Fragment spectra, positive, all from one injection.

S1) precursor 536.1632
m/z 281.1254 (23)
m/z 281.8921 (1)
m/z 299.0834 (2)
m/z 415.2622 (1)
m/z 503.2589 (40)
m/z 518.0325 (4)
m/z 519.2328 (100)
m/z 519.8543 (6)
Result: Likely siloxane background ion. This scan alone may not settle the call. Confidence 0.93. RT 3.6 min.

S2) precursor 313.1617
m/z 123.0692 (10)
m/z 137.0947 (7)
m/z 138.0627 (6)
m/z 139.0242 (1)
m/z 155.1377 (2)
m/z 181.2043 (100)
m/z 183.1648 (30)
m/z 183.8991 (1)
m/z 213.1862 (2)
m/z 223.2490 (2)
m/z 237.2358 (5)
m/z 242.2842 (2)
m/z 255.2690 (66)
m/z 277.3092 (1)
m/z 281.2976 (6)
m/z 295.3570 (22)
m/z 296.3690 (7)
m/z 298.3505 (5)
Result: Best ion formula, uncertain: C14H26NaO6+. This scan alone may not settle the call. Much of the strong signal is not assigned to this ion. RT 4.0 min.

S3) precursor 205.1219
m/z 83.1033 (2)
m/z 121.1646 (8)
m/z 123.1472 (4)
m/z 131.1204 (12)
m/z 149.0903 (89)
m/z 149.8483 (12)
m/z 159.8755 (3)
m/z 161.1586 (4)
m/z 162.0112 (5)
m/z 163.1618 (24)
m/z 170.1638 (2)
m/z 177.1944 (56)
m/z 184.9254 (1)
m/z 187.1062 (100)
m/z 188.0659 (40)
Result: Best ion formula, uncertain: C13H17O2+. This scan alone may not settle the call. Much of the strong signal is not assigned to this ion. RT 4.1 min.

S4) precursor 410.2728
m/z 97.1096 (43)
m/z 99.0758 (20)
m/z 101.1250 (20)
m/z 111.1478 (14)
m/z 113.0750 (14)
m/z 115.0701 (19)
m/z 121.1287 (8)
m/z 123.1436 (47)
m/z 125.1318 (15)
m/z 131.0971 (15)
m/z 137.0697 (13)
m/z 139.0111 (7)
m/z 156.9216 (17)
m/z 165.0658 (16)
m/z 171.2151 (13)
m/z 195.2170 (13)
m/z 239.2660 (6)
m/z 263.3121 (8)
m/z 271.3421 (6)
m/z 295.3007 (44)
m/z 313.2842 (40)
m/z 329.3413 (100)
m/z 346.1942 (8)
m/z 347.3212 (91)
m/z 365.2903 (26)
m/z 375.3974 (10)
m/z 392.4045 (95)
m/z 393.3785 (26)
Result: Best ion formula, uncertain: C19H40NO8+. This scan alone may not settle the call. Much of the strong signal is not assigned to this ion. RT 4.3 min.

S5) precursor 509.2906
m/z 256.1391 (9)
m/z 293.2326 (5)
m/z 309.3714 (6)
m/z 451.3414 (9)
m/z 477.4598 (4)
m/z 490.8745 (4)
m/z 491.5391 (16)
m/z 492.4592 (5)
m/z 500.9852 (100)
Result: Composition C22H46NaO11+; not identified further. This ion alone may not settle the call. RT 3.9 min.

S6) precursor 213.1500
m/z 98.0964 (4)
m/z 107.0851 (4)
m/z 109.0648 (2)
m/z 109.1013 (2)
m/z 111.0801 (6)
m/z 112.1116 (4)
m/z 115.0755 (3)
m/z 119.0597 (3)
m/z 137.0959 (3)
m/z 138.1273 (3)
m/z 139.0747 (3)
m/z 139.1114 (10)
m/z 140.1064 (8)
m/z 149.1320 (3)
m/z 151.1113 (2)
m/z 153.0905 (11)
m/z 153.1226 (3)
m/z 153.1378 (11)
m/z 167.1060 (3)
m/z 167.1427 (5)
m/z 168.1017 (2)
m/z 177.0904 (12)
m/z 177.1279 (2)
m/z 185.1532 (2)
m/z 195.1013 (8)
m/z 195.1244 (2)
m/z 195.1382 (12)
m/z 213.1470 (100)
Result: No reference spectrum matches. No confident formula. By mass alone: 149.1320 C11H17+, 138.1273 C9H16N+, 109.1013 C8H13+, 107.0851 C8H11+. RT 4.6 min.

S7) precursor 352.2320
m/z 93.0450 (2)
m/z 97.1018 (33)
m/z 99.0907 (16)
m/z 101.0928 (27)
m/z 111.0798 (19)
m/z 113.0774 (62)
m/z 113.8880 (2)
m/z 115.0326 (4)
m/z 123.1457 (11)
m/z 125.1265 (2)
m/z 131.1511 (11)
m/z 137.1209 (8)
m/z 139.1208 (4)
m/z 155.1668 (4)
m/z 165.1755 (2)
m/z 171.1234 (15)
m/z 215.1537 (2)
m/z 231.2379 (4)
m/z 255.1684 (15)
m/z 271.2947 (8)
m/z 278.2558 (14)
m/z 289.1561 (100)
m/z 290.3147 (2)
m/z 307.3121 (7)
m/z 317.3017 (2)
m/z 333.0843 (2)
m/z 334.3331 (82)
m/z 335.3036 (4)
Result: Composition C16H34NO7+; not identified further. This scan alone may not settle the call. Much of the strong signal is not assigned to this ion. RT 4.4 min.

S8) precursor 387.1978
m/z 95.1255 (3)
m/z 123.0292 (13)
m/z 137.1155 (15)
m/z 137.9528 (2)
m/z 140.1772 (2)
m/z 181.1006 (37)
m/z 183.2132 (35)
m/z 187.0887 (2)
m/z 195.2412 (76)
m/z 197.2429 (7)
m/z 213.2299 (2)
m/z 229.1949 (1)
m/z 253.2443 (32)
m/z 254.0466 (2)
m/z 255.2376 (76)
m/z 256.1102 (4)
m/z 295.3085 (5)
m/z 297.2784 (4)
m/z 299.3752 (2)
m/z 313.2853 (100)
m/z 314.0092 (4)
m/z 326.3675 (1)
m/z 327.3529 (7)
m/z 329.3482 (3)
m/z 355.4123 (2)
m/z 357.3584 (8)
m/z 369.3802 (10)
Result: Best ion formula, uncertain: C17H32NaO8+. This scan alone may not settle the call. Much of the strong signal is not assigned to this ion. RT 4.4 min.

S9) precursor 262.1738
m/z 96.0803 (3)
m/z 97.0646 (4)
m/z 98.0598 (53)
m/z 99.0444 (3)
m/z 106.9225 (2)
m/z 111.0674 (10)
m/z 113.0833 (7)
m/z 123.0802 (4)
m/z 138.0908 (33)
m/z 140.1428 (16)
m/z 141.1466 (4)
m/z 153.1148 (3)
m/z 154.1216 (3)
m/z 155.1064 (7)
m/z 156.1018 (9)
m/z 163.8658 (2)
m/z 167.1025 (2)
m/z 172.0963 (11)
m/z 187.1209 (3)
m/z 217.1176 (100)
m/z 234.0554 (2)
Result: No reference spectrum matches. No confident formula. Mass differences fit C2H7N to 217.1176. RT 4.3 min.

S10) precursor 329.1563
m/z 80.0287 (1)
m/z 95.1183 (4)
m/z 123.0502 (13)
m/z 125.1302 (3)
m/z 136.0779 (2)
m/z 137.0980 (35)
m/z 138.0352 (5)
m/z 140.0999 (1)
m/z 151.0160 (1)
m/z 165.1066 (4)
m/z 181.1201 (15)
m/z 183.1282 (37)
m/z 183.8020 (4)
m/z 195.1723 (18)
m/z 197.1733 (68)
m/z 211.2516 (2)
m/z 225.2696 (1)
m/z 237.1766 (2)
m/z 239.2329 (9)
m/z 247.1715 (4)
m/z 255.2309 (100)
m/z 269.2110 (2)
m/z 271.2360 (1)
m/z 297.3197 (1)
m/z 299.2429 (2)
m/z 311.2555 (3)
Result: Best ion formula, uncertain: C14H26NaO7+. This scan alone may not settle the call. Much of the strong signal is not assigned to this ion. RT 3.3 min.

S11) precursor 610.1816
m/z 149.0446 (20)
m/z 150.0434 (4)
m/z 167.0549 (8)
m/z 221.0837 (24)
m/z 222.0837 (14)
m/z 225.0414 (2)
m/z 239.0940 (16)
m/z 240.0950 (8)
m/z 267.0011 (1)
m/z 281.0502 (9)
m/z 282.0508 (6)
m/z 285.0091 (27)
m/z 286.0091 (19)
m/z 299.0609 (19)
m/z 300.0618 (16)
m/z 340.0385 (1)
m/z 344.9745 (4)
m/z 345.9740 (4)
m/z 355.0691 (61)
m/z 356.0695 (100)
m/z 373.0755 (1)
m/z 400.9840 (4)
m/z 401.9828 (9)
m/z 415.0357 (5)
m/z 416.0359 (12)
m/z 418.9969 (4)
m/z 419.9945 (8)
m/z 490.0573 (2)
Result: Likely siloxane background ion. Confidence 0.95. RT 3.7 min.

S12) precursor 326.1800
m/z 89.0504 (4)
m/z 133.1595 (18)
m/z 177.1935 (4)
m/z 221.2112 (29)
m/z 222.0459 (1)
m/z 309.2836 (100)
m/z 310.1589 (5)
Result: Composition C13H28NO8+; not identified further. This scan alone may not settle the call. Much of the strong signal is not assigned to this ion. RT 4.2 min.

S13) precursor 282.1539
m/z 133.0492 (44) = C5H9O4+ loss of C6H15NO3
m/z 133.0855 (31) = C6H13O3+ loss of C5H11NO4
m/z 140.1060 (2)
m/z 140.1433 (2)
m/z 151.0601 (1)
m/z 177.0754 (29) = C7H13O5+ loss of C4H11NO2
m/z 177.1116 (31) = C8H17O4+ loss of C3H7NO3
m/z 221.1017 (4)
m/z 221.1511 (2)
m/z 222.1548 (2)
m/z 223.0935 (1)
m/z 264.1581 (1)
m/z 264.2094 (2)
m/z 265.1277 (100) = C11H21O7+ loss of NH3
m/z 265.1635 (2)
m/z 267.1692 (2)
m/z 282.1533 (9) = C11H24NO7+ (precursor)
Result: [M+NH4]+ of C11H20O7; best candidate, uncertain: 1,3,6,9,12,15-hexaoxacycloheptadecan-2-one, O=C1OCCOCCOCCOCCOCCO1. Class: Organic carbonic acids and derivatives. Confidence 0.69. RT 4.1 min.
Candidates for C11H20O7 [M+NH4]+, with the chance of each: 69% 1,3,6,9,12,15-hexaoxacycloheptadecan-2-one, O=C1OCCOCCOCCOCCOCCO1; 3% 1,3,6,9,12,15-hexaoxacycloheptadecan-4-one, O=C1COCCOCCOCCOCCOCO1; 28% other

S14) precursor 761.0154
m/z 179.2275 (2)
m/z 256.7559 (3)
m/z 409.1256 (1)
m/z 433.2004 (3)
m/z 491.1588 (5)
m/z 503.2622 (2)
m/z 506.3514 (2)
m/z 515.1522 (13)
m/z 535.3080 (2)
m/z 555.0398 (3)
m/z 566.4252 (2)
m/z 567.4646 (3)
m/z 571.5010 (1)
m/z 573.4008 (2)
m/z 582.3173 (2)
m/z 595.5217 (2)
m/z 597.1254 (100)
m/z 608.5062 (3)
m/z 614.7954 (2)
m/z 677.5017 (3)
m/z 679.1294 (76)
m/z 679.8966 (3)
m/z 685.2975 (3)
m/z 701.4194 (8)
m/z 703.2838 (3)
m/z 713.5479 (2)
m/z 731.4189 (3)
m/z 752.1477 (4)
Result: Probably not a sample metabolite as such: salt cluster ion, C18H27O18Na10+. This scan alone may not settle the call. Confidence 0.84. RT 3.3 min.

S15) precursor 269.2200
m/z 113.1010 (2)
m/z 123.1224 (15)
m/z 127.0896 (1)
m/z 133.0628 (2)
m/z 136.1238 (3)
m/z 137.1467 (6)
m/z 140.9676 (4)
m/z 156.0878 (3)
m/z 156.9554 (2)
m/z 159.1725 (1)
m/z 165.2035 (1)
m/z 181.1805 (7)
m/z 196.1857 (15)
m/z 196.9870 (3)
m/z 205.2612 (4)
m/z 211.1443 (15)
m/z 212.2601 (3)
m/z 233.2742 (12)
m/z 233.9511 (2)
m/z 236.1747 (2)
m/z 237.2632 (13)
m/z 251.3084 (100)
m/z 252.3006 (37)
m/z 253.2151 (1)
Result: Best ion formula, uncertain: C15H29N2O2+. This scan alone may not settle the call. Much of the strong signal is not assigned to this ion. RT 3.9 min.

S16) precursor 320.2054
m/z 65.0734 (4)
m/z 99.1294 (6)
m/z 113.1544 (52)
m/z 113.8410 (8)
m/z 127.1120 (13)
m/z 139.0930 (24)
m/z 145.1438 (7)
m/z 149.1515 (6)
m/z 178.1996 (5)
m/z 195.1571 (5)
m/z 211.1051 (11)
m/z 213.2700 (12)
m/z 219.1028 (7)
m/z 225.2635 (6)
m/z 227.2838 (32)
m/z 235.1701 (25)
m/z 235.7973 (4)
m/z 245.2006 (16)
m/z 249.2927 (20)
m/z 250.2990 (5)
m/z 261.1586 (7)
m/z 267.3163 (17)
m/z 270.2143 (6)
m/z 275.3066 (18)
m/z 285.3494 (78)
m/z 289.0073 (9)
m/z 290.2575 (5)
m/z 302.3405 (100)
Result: Best ion formula, uncertain: C15H30NO6+. This scan alone may not settle the call. Much of the strong signal is not assigned to this ion. RT 4.3 min.

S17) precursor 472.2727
m/z 95.0484 (5) = C6H7O+
m/z 97.0647 (7) = C6H9O+
m/z 99.0439 (59) = C5H7O2+
m/z 103.0388 (4) = C4H7O3+
m/z 111.0438 (40) = C6H7O2+
m/z 113.0593 (12) = C6H9O2+
m/z 123.0798 (4) = C8H11O+
m/z 125.0592 (18) = C7H9O2+
m/z 129.0543 (15) = C6H9O3+
m/z 131.0699 (18) = C6H11O3+
m/z 133.0855 (100) = C6H13O3+
m/z 137.0595 (7) = C8H9O2+
m/z 139.0754 (4) = C8H11O2+
m/z 143.0709 (5) = C7H11O3+
m/z 151.0963 (7) = C6H15O4+
m/z 155.0698 (51) = C8H11O3+
m/z 173.0802 (30) = C8H13O4+
m/z 175.0959 (8) = C8H15O4+
m/z 177.1117 (24) = C8H17O4+
m/z 195.1211 (7) = C8H19O5+
m/z 198.7624 (3)
m/z 199.0948 (6) = C10H15O4+
m/z 217.1066 (18) = C10H17O5+
m/z 239.1488 (4) = C10H23O6+
m/z 261.1325 (27)
m/z 305.1584 (6)
m/z 411.2224 (6) = C18H35O10+ loss of C2H7NO
m/z 455.2472 (27) = C20H39O11+ loss of NH3
Result: Likely formula C20H38O11 ([M+NH4]+, ion C20H42NO11+). Confidence 0.80. RT 3.1 min.

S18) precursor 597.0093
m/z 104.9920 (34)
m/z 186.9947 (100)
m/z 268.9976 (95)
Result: Probably not a sample metabolite as such: salt cluster ion, C14H21O14Na8+. Confidence 0.94. RT 3.3 min.

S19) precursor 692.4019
m/z 95.0490 (3)
m/z 99.0439 (27) = C5H7O2+
m/z 111.0438 (16) = C6H7O2+
m/z 113.0596 (4)
m/z 117.0906 (2)
m/z 125.0594 (11) = C7H9O2+
m/z 129.0544 (7) = C6H9O3+
m/z 131.0698 (10) = C6H11O3+
m/z 133.0855 (100) = C6H13O3+
m/z 137.0593 (5) = C8H9O2+
m/z 151.0962 (4)
m/z 155.0699 (27) = C8H11O3+
m/z 157.0853 (2)
m/z 173.0803 (10) = C8H13O4+
m/z 175.0960 (6) = C8H15O4+
m/z 177.1115 (20) = C8H17O4+
m/z 195.1219 (4) = C8H19O5+
m/z 199.0960 (7) = C10H15O4+
m/z 217.1062 (3)
m/z 221.1371 (2)
m/z 239.1484 (3)
m/z 243.1215 (3)
m/z 261.1324 (4)
m/z 283.1741 (2)
m/z 287.1473 (5) = C14H23O6+
m/z 305.1584 (3)
m/z 331.1748 (3)
m/z 375.1989 (2)
Result: Best ion formula, uncertain: C30H62NO16+. Confidence 0.52. RT 3.2 min.

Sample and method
Organism or sample type: Homo sapiens
Acquired on: LTQ Orbitrap Velos
Study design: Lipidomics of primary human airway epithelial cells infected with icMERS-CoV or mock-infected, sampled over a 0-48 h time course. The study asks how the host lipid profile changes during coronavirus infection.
Time: 0 h
Material: primary human airway epithelial cells
Treatment: mock infection
Method: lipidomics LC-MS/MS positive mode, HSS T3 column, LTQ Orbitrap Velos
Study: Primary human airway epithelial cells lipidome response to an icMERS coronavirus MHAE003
